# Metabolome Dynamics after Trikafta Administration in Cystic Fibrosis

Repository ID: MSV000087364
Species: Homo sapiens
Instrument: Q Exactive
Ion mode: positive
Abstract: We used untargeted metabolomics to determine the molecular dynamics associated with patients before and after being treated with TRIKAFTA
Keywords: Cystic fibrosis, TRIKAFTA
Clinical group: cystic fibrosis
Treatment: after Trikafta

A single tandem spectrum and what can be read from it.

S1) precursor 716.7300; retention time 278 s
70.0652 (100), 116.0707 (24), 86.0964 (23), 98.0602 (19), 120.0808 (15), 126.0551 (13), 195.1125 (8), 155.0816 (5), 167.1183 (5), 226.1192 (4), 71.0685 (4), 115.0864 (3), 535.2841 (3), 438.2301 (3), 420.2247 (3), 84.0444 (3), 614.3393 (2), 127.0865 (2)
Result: Small ions: 126.0551 C6H8NO2+, 120.0808 C8H10N+, 116.0707 C5H10NO2+, 98.0602 C5H8NO+, 86.0964 C5H12N+, 70.0652 C4H8N+. Ranked ion formulas (unconfirmed): C48H94NO2+ (58% of fragment height).
